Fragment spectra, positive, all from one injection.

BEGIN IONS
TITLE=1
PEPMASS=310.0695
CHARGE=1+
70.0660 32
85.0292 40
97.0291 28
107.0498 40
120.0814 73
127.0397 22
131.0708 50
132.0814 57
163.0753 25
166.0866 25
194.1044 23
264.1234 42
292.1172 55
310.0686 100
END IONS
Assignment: Small ions: 132.0814 C9H10N+, 131.0708 C6H11O3+, 127.0397 C6H7O3+, 120.0814 C8H10N+, 107.0498 C7H7O+, 97.0291 C5H5O2+, 85.0292 C4H5O2+. Elutes at 79 s.

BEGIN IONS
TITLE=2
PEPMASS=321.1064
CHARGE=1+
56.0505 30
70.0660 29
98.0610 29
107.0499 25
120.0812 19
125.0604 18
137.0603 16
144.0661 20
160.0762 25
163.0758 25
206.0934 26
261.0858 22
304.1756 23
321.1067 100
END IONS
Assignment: Neutral losses: C2H4O2 to 261.0858. Small ions: 160.0762 C10H10NO+, 144.0661 C6H10NO3+, 125.0604 C7H9O2+, 120.0812 C8H10N+, 107.0499 C7H7O+, 98.0610 C5H8NO+. Elutes at 79 s.

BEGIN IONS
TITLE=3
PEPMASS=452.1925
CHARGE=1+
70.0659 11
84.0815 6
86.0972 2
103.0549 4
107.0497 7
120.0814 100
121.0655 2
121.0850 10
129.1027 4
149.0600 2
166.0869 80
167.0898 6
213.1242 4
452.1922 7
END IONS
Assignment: Tentative composition C22H30NO9+. Elutes at 73 s.
Peaks: 452.1922 C22H30NO9+ (precursor); 166.0869 C9H12NO2+; 120.0814 C8H10N+; 107.0497 C7H7O+; 84.0815 C5H10N+; 70.0659 C4H8N+

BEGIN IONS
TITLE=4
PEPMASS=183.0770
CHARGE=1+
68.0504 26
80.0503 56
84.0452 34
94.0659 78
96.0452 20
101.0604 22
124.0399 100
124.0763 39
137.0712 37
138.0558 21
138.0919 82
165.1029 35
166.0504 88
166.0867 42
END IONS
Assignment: C8H11N2O3+; most likely C8H10N2O3 as [M+H]+. No structure assigned. Elutes at 75 s.
Peaks: 166.0504 C8H8NO3+; 138.0558 C7H8NO2+; 137.0712 C7H9N2O+; 124.0763 C7H10NO+; 124.0399 C6H6NO2+; 101.0604 C5H9O2+; 96.0452 C5H6NO+; 94.0659 C6H8N+; 84.0452 C4H6NO+; 80.0503 C5H6N+; 68.0504 C4H6N+

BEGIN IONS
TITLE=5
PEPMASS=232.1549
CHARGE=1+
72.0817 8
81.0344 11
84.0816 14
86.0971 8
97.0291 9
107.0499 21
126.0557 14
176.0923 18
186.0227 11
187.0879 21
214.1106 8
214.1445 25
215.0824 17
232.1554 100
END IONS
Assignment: Tentative composition C11H22NO4+. Elutes at 74 s.
Peaks: 232.1554 C11H22NO4+ (precursor); 214.1445 C11H20NO3+; 176.0923 C7H14NO4+; 126.0557 C6H8NO2+; 107.0499 C7H7O+; 97.0291 C5H5O2+; 86.0971 C5H12N+; 84.0816 C5H10N+; 81.0344 C5H5O+; 72.0817 C4H10N+

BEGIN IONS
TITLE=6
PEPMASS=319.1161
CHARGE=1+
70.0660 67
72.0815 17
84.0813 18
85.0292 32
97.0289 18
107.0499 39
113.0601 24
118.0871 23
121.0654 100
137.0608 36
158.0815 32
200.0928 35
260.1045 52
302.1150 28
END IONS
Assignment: Small ions: 137.0608 C8H9O2+, 121.0654 C8H9O+, 118.0871 C5H12NO2+, 113.0601 C6H9O2+, 107.0499 C7H7O+, 97.0289 C5H5O2+, 85.0292 C4H5O2+, 84.0813 C5H10N+, 72.0815 C4H10N+. Elutes at 76 s.

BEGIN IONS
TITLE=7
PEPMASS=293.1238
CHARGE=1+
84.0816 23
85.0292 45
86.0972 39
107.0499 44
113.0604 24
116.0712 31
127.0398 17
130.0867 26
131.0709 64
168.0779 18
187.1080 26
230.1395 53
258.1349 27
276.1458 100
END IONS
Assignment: Neutral losses: C6H10O5 to 131.0709, C6H12O6 to 113.0604. Small ions: 168.0779 C7H10N3O2+, 131.0709 C6H11O3+, 130.0867 C6H12NO2+, 127.0398 C6H7O3+, 116.0712 C5H10NO2+, 113.0604 C6H9O2+, 86.0972 C5H12N+, 85.0292 C4H5O2+, 84.0816 C5H10N+. Elutes at 76 s.

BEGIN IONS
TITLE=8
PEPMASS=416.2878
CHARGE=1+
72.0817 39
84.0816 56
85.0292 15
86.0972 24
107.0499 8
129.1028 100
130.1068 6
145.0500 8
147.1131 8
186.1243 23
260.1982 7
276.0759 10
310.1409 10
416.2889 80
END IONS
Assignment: Small ions: 145.0500 C6H9O4+, 129.1028 C6H13N2O+, 107.0499 C7H7O+, 86.0972 C5H12N+, 85.0292 C4H5O2+, 84.0816 C5H10N+. Elutes at 71 s.

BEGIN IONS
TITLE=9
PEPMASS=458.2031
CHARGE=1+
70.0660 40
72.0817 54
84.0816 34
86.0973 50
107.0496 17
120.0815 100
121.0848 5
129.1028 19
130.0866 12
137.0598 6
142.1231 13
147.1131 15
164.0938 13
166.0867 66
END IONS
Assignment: Tentative composition C21H32NO10+. Elutes at 76 s.
Peaks: 166.0867 C9H12NO2+; 142.1231 C8H16NO+; 137.0598 C8H9O2+; 130.0866 C6H12NO2+; 120.0815 C8H10N+; 107.0496 C7H7O+; 86.0973 C5H12N+; 84.0816 C5H10N+; 72.0817 C4H10N+; 70.0660 C4H8N+

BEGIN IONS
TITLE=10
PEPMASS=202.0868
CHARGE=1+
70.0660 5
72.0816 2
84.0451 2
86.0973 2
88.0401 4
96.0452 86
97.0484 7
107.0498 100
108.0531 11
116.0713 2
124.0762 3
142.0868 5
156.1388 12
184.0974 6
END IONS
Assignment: Tentative composition C12H12NO2+. Elutes at 75 s.
Peaks: 107.0498 C7H7O+; 96.0452 C5H6NO+; 88.0401 C3H6NO2+; 70.0660 C4H8N+
Ranked candidates for C12H11NO2 [M+H]+: 1-[(4-hydroxyphenyl)methyl]pyrrole-2-carbaldehyde, O=Cc1cccn1Cc1ccc(O)cc1: 0.06; 4-(pyridin-3-yloxymethyl)phenol, Oc1ccc(COc2cccnc2)cc1: 0.06; 1-[(4-hydroxyphenyl)methyl]pyridin-4-one, O=c1ccn(Cc2ccc(O)cc2)cc1: 0.03; not listed: 0.85

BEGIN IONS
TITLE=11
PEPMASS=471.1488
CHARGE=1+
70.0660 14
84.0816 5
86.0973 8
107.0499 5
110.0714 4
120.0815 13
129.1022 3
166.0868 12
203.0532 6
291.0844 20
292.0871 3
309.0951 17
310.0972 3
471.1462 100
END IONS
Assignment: Small ions: 120.0815 C8H10N+, 110.0714 C5H8N3+, 107.0499 C7H7O+, 86.0973 C5H12N+, 84.0816 C5H10N+. Elutes at 73 s.

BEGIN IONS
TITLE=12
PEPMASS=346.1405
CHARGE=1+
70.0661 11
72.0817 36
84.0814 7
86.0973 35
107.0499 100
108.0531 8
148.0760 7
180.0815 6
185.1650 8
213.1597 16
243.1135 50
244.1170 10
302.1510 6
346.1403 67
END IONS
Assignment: Formula candidates: C17H20N3O5+, score 0.81. The first would be C17H19N3O5 as [M+H]+. Assuming C17H20N3O5+: main product ions: 302.1510 C16H20N3O3+, 243.1135 C14H15N2O2+, 180.0815 C13H10N+, 148.0760 C9H10NO+, 107.0499 C7H7O+, 86.0973 C5H12N+, 84.0814 C5H10N+, 72.0817 C4H10N+, 70.0661 C4H8N+. Elutes at 74 s.

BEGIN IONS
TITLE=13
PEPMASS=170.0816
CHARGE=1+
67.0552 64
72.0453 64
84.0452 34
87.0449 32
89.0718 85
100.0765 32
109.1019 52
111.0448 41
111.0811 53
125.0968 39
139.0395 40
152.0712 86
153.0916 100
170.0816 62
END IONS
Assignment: The ion is C8H12NO3+. Elutes at 76 s.
Peaks: 170.0816 C8H12NO3+ (precursor); 152.0712 C8H10NO2+; 139.0395 C7H7O3+; 111.0811 C7H11O+; 111.0448 C6H7O2+; 100.0765 C5H10NO+; 87.0449 C4H7O2+; 84.0452 C4H6NO+; 72.0453 C3H6NO+; 67.0552 C5H7+

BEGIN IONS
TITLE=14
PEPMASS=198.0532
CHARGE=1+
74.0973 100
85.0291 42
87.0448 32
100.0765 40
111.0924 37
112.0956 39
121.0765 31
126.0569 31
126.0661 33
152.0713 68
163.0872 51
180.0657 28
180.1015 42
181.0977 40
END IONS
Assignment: The ion is C10H9NNaO2+. Another ion of the same compound would help confirm this. Much of the strong signal is not assigned to this ion. Elutes at 72 s.

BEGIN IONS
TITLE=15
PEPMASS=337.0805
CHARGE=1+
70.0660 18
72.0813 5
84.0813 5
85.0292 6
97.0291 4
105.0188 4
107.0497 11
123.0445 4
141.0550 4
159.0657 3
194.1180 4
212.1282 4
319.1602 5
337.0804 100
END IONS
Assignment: Small ions: 141.0550 C7H9O3+, 123.0445 C7H7O2+, 107.0497 C7H7O+, 105.0188 C3H5O4+, 97.0291 C5H5O2+, 85.0292 C4H5O2+, 84.0813 C5H10N+, 72.0813 C4H10N+. Elutes at 78 s.

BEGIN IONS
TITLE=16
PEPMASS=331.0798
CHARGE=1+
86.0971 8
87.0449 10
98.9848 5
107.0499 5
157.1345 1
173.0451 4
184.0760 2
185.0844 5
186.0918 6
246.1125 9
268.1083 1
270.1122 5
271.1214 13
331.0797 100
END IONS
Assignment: Small ions: 107.0499 C7H7O+, 87.0449 C4H7O2+, 86.0971 C5H12N+. Elutes at 75 s.

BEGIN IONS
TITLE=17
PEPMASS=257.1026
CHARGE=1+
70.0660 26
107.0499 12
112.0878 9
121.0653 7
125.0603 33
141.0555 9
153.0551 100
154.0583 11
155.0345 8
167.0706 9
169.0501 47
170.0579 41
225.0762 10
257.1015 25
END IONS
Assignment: Neutral losses: CH4O to 225.0762, C5H8O4 to 125.0603. Small ions: 155.0345 C7H7O4+, 153.0551 C8H9O3+, 141.0555 C7H9O3+, 125.0603 C7H9O2+, 121.0653 C8H9O+, 112.0878 C5H10N3+, 107.0499 C7H7O+, 70.0660 C4H8N+. Elutes at 78 s.

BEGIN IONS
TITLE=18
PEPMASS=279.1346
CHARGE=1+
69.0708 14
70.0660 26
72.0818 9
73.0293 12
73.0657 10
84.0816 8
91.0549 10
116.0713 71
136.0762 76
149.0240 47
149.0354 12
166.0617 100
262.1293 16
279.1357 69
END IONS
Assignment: Tentative composition C14H19N2O4+. Class: Carboxylic acids and derivatives. Elutes at 73 s.
Peaks: 279.1357 C14H19N2O4+ (precursor); 149.0354 C7H5N2O2+; 149.0240 C8H5O3+; 136.0762 C8H10NO+; 116.0713 C5H10NO2+; 91.0549 C7H7+; 84.0816 C5H10N+; 73.0657 C4H9O+; 73.0293 C3H5O2+; 72.0818 C4H10N+; 70.0660 C4H8N+; 69.0708 C5H9+

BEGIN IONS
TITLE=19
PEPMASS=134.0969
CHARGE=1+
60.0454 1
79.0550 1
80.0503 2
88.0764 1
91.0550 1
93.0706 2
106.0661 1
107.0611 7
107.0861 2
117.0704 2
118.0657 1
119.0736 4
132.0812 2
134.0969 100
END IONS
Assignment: The ion is C9H12N+. May be an in-source fragment. Elutes at 76 s.
Peaks: 134.0969 C9H12N+ (precursor); 119.0736 C8H9N+•; 118.0657 C8H8N+; 117.0704 C9H9+; 107.0861 C8H11+; 106.0661 C7H8N+; 93.0706 C7H9+; 91.0550 C7H7+; 80.0503 C5H6N+; 79.0550 C6H7+

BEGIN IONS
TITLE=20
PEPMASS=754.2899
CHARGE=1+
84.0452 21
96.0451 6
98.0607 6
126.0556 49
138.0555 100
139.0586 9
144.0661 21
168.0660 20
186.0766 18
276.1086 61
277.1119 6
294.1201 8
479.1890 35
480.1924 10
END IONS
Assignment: Tentatively CC(=O)NC1C(OC2C(CO)OC(O)C(NC(C)=O)C2OC(C)C(=O)O)OC(CO)C(OC2OC(CO)C(O)C(OC(C)C(=O)O)C2NC(C)=O)C1O or a related isomer (C30H49N3O20, [M+H-H2O]+). Class: Organooxygen compounds. Elutes at 71 s.
Peaks: 479.1890 C19H31N2O12+; 294.1201 C11H20NO8+; 276.1086 C11H18NO7+; 186.0766 C8H12NO4+; 168.0660 C8H10NO3+; 144.0661 C6H10NO3+; 138.0555 C7H8NO2+; 126.0556 C6H8NO2+; 98.0607 C5H8NO+; 96.0451 C5H6NO+; 84.0452 C4H6NO+
Ranked candidates for C30H49N3O20 [M+H-H2O]+: CC(=O)NC1C(OC2C(CO)OC(O)C(NC(C)=O)C2OC(C)C(=O)O)OC(CO)C(OC2OC(CO)C(O)C(OC(C)C(=O)O)C2NC(C)=O)C1O: 0.12; not listed: 0.88

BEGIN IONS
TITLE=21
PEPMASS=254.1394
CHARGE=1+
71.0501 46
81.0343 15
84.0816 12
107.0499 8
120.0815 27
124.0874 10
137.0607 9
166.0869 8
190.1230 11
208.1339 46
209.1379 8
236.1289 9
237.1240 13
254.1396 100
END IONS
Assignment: C13H20NO4+; most likely C13H19NO4 as [M+H]+. No structure assigned. Elutes at 75 s.
Peaks: 254.1396 C13H20NO4+ (precursor); 236.1289 C13H18NO3+; 208.1339 C12H18NO2+; 190.1230 C12H16NO+; 166.0869 C9H12NO2+; 137.0607 C8H9O2+; 120.0815 C8H10N+; 107.0499 C7H7O+; 84.0816 C5H10N+; 81.0343 C5H5O+; 71.0501 C4H7O+

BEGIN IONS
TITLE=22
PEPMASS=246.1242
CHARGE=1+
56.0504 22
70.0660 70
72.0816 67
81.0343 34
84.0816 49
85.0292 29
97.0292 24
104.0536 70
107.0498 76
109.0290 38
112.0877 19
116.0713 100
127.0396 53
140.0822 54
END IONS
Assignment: Tentative composition C13H16N3O2+. Elutes at 73 s.
Peaks: 140.0822 C6H10N3O+; 116.0713 C5H10NO2+; 112.0877 C5H10N3+; 109.0290 C6H5O2+; 107.0498 C7H7O+; 97.0292 C5H5O2+; 85.0292 C4H5O2+; 84.0816 C5H10N+; 81.0343 C5H5O+; 72.0816 C4H10N+; 70.0660 C4H8N+; 56.0504 C3H6N+

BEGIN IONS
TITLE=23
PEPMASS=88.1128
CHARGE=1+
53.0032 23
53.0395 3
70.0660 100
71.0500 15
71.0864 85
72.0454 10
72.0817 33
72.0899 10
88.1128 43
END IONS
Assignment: Neutral losses: NH3 to 71.0864. Elutes at 75 s.

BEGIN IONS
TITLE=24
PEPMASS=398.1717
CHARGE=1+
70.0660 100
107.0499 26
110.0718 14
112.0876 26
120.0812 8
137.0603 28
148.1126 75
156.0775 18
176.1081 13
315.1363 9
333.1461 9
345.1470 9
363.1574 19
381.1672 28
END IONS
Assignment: C21H24N3O5+; most likely C21H23N3O5 as [M+H]+. No structure assigned. This scan alone may not settle the call. Elutes at 75 s.
Peaks: 345.1470 C18H21N2O5+; 333.1461 C17H21N2O5+; 315.1363 C17H19N2O4+; 176.1081 C11H14NO+; 156.0775 C6H10N3O2+; 148.1126 C10H14N+; 137.0603 C8H9O2+; 120.0812 C8H10N+; 112.0876 C5H10N3+; 110.0718 C5H8N3+; 107.0499 C7H7O+; 70.0660 C4H8N+

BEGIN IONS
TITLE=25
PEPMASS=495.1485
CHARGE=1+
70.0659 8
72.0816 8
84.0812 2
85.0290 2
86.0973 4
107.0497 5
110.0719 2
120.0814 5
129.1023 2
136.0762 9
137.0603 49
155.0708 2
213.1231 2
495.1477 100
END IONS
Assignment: Small ions: 136.0762 C8H10NO+, 120.0814 C8H10N+, 110.0719 C5H8N3+, 107.0497 C7H7O+, 86.0973 C5H12N+, 72.0816 C4H10N+, 70.0659 C4H8N+. Elutes at 74 s.

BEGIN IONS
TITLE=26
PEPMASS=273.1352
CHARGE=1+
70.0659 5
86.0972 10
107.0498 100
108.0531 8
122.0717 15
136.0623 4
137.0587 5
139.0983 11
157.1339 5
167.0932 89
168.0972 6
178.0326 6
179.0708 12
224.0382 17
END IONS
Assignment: Formula candidates: C14H17N4O2+, score 0.80. The first would be C14H16N4O2 as [M+H]+. Assuming C14H17N4O2+: fragment formulas: 167.0932 C7H11N4O+, 139.0983 C6H11N4+, 122.0717 C6H8N3+, 107.0498 C7H7O+, 86.0972 C5H12N+, 70.0659 C4H8N+. Elutes at 72 s.

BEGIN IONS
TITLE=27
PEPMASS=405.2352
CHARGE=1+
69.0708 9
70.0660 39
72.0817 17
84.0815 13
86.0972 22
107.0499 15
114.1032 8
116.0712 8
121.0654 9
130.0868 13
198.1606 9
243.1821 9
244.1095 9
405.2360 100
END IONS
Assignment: Neutral losses: C6H10O5 to 243.1821. Small ions: 130.0868 C6H12NO2+, 121.0654 C8H9O+, 116.0712 C5H10NO2+, 114.1032 C5H12N3+, 107.0499 C7H7O+, 86.0972 C5H12N+, 84.0815 C5H10N+, 70.0660 C4H8N+. Elutes at 71 s.

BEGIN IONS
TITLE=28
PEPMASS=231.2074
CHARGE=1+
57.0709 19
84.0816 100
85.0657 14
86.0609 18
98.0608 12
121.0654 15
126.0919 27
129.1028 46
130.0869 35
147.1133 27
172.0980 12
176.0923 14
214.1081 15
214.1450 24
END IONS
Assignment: Tentative composition C12H27N2O2+. This spectrum alone may not be enough to confirm it. Elutes at 77 s.
Peaks: 147.1133 C6H15N2O2+; 130.0869 C6H12NO2+; 129.1028 C6H13N2O+; 126.0919 C7H12NO+; 121.0654 C8H9O+; 98.0608 C5H8NO+; 86.0609 C4H8NO+; 85.0657 C5H9O+; 84.0816 C5H10N+; 57.0709 C4H9+
Ranked candidates for C12H26N2O2 [M+H]+: 2-amino-6-(dipropylamino)hexanoic acid, CCCN(CCC)CCCCC(N)C(=O)O: 0.15; 2-amino-6-(hexylamino)hexanoic acid, CCCCCCNCCCCC(N)C(=O)O: 0.14; not listed: 0.71

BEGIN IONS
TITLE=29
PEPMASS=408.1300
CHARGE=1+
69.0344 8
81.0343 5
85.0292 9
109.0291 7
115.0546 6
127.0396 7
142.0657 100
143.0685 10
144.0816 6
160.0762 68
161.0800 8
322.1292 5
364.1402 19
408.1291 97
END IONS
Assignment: C19H22NO9+; most likely C19H21NO9 as [M+H]+. No structure assigned. Elutes at 75 s.
Peaks: 408.1291 C19H22NO9+ (precursor); 364.1402 C18H22NO7+; 160.0762 C10H10NO+; 144.0816 C10H10N+; 142.0657 C10H8N+; 127.0396 C6H7O3+; 115.0546 C9H7+; 109.0291 C6H5O2+; 85.0292 C4H5O2+; 81.0343 C5H5O+; 69.0344 C4H5O+
Ranked candidates for C19H21NO9 [M+H]+: O=C(O)CC(=O)OCC1OC(OCc2cnc3ccccc3c2)C(O)C(O)C1O (in silico): 0.06; O=C(O)CC(=O)OCC1OC(OCc2ccc3cccnc3c2)C(O)C(O)C1O (in silico): 0.04; not listed: 0.90

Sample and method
Organism or sample type: Cyrtopodium glutiniferum
Acquired on: Q Exactive Plus
Preparation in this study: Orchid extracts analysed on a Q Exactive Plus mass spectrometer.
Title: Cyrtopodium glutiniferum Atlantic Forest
